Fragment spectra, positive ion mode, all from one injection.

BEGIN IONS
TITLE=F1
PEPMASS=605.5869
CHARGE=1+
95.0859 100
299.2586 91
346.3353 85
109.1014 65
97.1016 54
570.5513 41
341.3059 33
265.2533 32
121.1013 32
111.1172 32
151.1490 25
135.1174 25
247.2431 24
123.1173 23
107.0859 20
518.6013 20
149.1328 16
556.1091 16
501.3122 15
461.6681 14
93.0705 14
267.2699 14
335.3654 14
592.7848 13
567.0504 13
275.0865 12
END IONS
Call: Likely inorganic or metal-containing ion. This scan alone may not settle the call. Estimated probability 0.78. Elutes at 22.8 min.

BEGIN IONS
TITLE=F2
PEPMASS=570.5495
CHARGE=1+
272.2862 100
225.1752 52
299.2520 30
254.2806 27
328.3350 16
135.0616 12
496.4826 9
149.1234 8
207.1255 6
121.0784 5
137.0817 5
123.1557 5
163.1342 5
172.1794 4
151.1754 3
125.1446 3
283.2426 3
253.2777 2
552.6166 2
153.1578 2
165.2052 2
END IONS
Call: Ion formula probably C35H72NO4+. This scan alone may not settle the call. Much of the strong signal is not assigned to this ion. Elutes at 22.8 min.

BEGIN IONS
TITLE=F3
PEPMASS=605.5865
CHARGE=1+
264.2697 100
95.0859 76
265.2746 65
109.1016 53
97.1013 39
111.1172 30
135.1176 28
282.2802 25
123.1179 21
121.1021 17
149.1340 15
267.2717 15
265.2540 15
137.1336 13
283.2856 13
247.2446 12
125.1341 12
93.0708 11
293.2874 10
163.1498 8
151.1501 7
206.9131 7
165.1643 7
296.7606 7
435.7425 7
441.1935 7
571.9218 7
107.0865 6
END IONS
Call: Low-mass fragments fit 165.1643 C12H21+, 137.1336 C10H17+, 135.1176 C10H15+, 123.1179 C9H15+, 121.1021 C9H13+, 111.1172 C8H15+, 109.1016 C8H13+, 107.0865 C8H11+, 97.1013 C7H13+, 95.0859 C7H11+, 93.0708 C7H9+. Elutes at 23.0 min.

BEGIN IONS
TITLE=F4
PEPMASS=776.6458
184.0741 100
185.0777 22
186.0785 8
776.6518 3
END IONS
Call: Likely the lipid PC O-36:1 (C44H88NO7P, [M+H]+). What was isolated is the M+2 isotope of that ion. Estimated probability 0.75. Elutes at 23.1 min.

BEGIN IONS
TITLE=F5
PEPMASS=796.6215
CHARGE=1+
737.5483 100 C41H79NaO7P+
146.9824 72 C2H5NaO4P+
591.5734 53
613.5560 25
796.6149 14 C44H88NNaO7P+ (precursor)
736.5376 4
97.1016 2
END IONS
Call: Ion formula probably C44H88NNaO7P+. Likely class: Glycerophospholipids. Estimated probability 0.80. Elutes at 23.0 min.

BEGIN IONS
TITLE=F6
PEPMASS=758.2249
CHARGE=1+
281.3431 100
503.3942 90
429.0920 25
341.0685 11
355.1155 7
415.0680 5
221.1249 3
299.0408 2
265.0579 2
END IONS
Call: Likely siloxane background ion. This scan alone may not settle the call. Estimated probability 0.93. Elutes at 22.9 min.

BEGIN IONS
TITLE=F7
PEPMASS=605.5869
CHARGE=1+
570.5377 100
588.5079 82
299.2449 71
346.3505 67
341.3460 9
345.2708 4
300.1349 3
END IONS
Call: Likely inorganic or metal-containing ion. This scan alone may not settle the call. Estimated probability 0.78. Elutes at 22.8 min.

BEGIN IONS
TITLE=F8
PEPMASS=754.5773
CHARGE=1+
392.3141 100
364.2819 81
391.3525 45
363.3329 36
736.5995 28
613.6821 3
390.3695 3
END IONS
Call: Ion formula probably C43H81NO7P+. This scan alone may not settle the call. Elutes at 22.7 min.

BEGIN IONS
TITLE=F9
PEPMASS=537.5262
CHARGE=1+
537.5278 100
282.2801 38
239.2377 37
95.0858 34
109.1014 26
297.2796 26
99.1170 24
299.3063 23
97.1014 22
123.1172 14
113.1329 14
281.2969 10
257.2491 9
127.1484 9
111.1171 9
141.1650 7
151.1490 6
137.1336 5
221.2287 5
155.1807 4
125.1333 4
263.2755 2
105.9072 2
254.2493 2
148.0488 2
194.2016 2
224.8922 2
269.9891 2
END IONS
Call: Low-mass fragments fit 155.1807 C11H23+, 151.1490 C11H19+, 141.1650 C10H21+, 137.1336 C10H17+, 127.1484 C9H19+, 125.1333 C9H17+, 123.1172 C9H15+, 113.1329 C8H17+, 111.1171 C8H15+, 109.1014 C8H13+, 99.1170 C7H15+, 97.1014 C7H13+, 95.0858 C7H11+. Elutes at 22.7 min.

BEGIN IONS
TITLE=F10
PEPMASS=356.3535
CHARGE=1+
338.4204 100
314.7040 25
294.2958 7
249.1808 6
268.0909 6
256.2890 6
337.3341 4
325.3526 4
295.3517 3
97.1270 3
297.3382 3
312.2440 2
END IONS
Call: Ion formula probably C22H46NO2+. Much of the strong signal is not assigned to this ion. Elutes at 22.8 min.

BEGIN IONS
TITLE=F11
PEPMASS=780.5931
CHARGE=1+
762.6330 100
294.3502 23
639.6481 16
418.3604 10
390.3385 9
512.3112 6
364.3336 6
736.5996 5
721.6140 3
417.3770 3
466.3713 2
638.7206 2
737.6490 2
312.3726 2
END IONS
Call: Ion formula probably C45H83NO7P+. Much of the strong signal is not assigned to this ion. Elutes at 22.9 min.

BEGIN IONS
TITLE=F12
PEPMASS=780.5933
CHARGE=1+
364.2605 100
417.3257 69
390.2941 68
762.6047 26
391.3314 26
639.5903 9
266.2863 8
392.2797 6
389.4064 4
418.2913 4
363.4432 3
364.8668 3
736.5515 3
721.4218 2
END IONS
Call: Ion formula probably C45H83NO7P+. This scan alone may not settle the call. Elutes at 22.7 min.

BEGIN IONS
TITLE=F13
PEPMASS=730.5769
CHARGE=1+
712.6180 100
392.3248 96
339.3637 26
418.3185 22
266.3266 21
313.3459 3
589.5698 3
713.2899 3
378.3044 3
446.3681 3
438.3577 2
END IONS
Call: Ion formula probably C41H81NO7P+. This scan alone may not settle the call. Elutes at 23.0 min.

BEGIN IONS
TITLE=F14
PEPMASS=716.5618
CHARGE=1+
378.3052 100
392.3322 52 C28H42N+
339.3468 31
698.6250 25
364.2600 19
325.3123 12 C21H41O2+
353.3923 7
350.2644 6
406.3061 5
END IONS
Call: Ion C40H79NO7P+, likely [M+H]+ of C40H78NO7P; structure open. Likely class: Glycerophospholipids. This scan alone may not settle the call. Estimated probability 0.92. Elutes at 22.7 min.

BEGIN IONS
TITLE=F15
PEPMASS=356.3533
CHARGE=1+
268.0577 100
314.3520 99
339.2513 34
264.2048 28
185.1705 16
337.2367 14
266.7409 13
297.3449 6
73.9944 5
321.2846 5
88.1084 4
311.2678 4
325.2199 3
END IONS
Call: Ion formula probably C22H46NO2+. Elutes at 23.2 min.

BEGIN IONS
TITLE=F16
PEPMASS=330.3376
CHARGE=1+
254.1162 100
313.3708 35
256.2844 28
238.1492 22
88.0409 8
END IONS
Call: The ion is C20H44NO2+. Much of the strong signal is not assigned to this ion. Elutes at 23.0 min.

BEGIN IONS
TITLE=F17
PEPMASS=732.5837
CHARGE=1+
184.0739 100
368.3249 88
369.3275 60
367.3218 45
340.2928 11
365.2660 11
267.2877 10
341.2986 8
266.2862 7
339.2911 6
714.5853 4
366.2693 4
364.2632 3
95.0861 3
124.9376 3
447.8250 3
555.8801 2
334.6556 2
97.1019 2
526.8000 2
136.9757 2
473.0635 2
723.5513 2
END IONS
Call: Ion formula probably C41H81NO7P+. What was isolated is the M+2 isotope of that ion. Elutes at 23.1 min.

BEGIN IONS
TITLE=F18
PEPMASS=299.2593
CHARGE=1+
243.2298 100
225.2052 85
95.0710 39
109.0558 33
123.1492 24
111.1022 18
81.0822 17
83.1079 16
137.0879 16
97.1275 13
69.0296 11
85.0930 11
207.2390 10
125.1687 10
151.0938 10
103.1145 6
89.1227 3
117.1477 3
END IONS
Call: The ion is C18H35O3+. This scan alone may not settle the call. Much of the strong signal is not assigned to this ion. Elutes at 22.9 min.

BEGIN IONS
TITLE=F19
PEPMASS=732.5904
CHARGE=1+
340.2943 100
341.2974 63
339.2908 62 C21H39O3+
184.0742 62 C5H15NO4P+
591.5740 54 C39H75O3+
368.3253 29
369.3289 20
367.3222 15 C23H43O3+
393.2971 15
295.3198 9
336.3273 9 C22H42NO+
394.2986 8
95.0859 8 C7H11+
97.1015 7 C7H13+
294.3157 7 C20H40N+
392.2939 7 C20H43NO4P+
109.1019 6 C8H13+
135.1171 5 C10H15+
365.2653 5
121.1015 5 C9H13+
124.9379 5
293.2861 4 C20H37O+
111.1168 4
714.5684 4
99.1170 3
267.2877 3
248.2454 3
136.1200 3
END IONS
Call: Ion formula probably C41H83NO7P+. Likely class: Glycerophospholipids. Estimated probability 0.81. Elutes at 23.2 min.

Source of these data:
Source: Homo sapiens
MS platform: LTQ Orbitrap Velos
Time: 48 h
Material: cells
Strain: HEK293T
Treatment: viral protein orf7a plasmid
Data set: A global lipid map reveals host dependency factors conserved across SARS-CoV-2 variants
